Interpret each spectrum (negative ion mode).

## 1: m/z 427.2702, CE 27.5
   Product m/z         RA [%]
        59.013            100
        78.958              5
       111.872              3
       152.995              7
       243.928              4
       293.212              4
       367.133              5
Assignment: Ion formula probably C23H39O7-.

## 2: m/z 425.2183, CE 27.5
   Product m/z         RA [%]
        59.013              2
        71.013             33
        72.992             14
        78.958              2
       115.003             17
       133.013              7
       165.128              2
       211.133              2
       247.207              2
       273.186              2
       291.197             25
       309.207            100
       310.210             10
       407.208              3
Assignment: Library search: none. Ranked ion formulas (unconfirmed): C23H29N4O4- 0.09.

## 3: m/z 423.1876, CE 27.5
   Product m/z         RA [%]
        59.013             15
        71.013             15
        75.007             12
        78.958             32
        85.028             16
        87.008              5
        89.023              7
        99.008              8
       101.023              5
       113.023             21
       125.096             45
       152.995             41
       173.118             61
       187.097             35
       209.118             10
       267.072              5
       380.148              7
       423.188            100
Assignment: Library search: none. Ranked ion formulas (unconfirmed): C19H27N4O7- 0.17.

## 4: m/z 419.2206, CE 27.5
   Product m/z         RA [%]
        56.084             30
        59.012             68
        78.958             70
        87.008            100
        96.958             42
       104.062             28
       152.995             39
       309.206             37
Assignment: Ion formula probably C20H36O7P-.

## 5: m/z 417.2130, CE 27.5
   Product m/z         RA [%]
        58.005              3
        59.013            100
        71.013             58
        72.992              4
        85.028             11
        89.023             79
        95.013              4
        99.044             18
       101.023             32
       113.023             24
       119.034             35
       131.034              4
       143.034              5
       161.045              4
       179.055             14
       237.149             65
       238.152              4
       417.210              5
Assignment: Ion formula probably C20H33O9-. The call may need more than this one scan.

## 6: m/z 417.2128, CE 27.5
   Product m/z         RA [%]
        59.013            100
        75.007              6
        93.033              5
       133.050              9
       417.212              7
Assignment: Ion formula probably C20H33O9-.

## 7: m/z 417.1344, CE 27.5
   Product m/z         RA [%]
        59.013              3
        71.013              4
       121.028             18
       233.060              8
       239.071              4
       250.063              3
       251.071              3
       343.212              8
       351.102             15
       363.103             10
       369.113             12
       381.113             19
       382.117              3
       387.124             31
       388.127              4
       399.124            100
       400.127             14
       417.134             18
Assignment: Ion formula probably C25H21O6-. (p = 0.83).
Peaks: m/z 233.060 C16H9O2- loss of C9H12O4; m/z 363.103 C25H15O3- loss of 3 H2O; m/z 381.113 C25H17O4- loss of 2 H2O; m/z 387.124 C24H19O5- loss of CH2O; m/z 399.124 C25H19O5- loss of H2O; m/z 417.134 C25H21O6- precursor

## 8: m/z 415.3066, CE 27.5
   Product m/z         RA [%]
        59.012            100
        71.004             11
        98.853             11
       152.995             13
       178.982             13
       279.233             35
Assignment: Ion formula probably C23H43O6-.

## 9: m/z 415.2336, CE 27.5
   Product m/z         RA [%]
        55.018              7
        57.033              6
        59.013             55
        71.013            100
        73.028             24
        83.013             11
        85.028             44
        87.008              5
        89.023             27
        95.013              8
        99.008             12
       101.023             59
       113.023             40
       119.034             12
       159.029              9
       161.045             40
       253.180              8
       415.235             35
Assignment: Ion formula probably C21H35O8-. The call may need more than this one scan.

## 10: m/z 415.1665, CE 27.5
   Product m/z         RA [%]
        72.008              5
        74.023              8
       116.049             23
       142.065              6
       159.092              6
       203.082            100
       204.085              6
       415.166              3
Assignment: C25H23N2O4-; most likely C25H24N2O4 as [M-H]-. No structure assigned.

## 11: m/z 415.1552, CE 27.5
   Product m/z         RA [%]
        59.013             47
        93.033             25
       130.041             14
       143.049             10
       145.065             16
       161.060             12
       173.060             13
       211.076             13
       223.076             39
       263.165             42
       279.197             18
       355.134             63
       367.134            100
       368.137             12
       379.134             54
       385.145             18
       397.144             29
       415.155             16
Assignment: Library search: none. No confident formula. Precursor loses CH2O to 385.145. Small ions: 130.041 C7H4N3-.

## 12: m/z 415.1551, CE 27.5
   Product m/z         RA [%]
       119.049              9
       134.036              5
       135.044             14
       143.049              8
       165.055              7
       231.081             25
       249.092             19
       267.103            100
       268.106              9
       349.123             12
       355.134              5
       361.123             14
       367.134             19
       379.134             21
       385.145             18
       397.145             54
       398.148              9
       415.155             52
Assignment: Ion formula probably C26H23O5-. (p = 0.57).
Peaks: m/z 249.092 C17H13O2- loss of C9H10O3; m/z 267.103 C17H15O3- loss of C9H8O2; m/z 355.134 C24H19O3- loss of C2H4O2; m/z 361.123 C26H17O2- loss of 3 H2O; m/z 379.134 C26H19O3- loss of 2 H2O; m/z 385.145 C25H21O4- loss of CH2O; m/z 397.145 C26H21O4- loss of H2O; m/z 415.155 C26H23O5- precursor

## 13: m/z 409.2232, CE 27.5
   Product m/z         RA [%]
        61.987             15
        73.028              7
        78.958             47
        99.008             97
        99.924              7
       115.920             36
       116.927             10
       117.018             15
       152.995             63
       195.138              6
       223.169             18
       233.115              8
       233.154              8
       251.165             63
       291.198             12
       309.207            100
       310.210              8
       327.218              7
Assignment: Composition C22H33O7-; not identified further.

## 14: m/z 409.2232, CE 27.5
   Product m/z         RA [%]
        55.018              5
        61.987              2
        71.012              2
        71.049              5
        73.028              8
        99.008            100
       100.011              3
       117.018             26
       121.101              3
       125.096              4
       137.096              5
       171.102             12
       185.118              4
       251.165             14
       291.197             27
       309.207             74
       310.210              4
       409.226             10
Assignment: Composition C22H33O7-; not identified further.

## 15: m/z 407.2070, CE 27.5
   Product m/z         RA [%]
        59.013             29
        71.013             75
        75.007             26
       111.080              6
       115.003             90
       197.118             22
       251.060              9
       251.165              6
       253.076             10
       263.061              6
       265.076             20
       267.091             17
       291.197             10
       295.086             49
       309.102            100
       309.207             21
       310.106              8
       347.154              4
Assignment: Ion formula probably C22H31O7-.

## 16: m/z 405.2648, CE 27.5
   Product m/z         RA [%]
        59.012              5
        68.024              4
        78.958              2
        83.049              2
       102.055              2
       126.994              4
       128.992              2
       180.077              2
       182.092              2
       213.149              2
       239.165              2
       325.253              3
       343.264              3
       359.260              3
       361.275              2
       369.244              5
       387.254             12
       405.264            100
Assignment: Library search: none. No confident formula. Precursor loses 2 H2O to 369.244, CO2 to 361.275, CH2O2 to 359.260.

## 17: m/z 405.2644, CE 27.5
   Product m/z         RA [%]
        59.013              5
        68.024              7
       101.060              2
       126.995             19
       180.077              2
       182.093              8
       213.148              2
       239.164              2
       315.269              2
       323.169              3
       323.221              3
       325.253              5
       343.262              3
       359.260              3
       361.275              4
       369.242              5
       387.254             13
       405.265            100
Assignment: Composition C24H37O5-; not identified further.

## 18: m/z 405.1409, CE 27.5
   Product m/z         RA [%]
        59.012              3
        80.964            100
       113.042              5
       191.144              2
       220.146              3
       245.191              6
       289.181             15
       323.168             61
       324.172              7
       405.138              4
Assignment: Ion formula probably C18H29O6S2-.

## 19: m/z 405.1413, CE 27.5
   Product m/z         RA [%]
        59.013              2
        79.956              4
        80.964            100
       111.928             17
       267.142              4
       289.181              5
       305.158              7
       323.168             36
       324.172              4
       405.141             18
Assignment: Ion formula probably C18H29O6S2-.

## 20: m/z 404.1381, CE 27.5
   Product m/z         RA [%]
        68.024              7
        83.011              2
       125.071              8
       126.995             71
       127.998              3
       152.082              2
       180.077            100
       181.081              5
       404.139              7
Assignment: C20H23ClN3O4-; most likely C20H24ClN3O4 as [M-H]-. No structure assigned.

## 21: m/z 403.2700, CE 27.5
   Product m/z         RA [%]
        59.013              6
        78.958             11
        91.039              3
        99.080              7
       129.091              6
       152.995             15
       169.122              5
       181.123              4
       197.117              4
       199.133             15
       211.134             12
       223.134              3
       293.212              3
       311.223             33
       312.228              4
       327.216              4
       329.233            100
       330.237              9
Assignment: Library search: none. Ranked ion formulas (unconfirmed): C21H39O7- 0.34.

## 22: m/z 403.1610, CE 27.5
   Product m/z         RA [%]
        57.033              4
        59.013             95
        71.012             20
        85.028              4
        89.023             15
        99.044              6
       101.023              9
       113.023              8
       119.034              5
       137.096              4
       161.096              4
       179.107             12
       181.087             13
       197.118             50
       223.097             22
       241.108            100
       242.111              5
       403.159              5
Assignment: Ion formula probably C18H27O10-. The call may need more than this one scan.

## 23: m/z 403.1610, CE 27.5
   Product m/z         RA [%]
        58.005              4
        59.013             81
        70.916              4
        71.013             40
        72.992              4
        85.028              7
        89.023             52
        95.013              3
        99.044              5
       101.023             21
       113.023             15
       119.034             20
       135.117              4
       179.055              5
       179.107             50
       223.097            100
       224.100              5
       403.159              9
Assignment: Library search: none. Ranked ion formulas (unconfirmed): C20H24FN4O2S- 0.88. If right, neutral C20H25FN4O2S, [M-H]-. Under C20H24FN4O2S-: fragments: 223.097 C13H16FS-, 179.055 C7H12FO2S-, 119.034 C5H8FS-.

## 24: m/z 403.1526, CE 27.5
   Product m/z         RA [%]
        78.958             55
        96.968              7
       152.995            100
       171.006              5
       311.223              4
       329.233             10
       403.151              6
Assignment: C18H28O8P-; most likely C18H29O8P as [M-H]-. No structure assigned.

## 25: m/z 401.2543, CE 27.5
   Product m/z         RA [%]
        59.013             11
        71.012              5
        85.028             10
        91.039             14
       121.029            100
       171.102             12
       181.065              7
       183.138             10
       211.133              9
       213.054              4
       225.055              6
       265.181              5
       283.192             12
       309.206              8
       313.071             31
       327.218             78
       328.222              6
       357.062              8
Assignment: Ion formula probably C21H37O7-.

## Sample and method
Study organism: Cucurbita moschata
Instrument: Q Exactive
Project: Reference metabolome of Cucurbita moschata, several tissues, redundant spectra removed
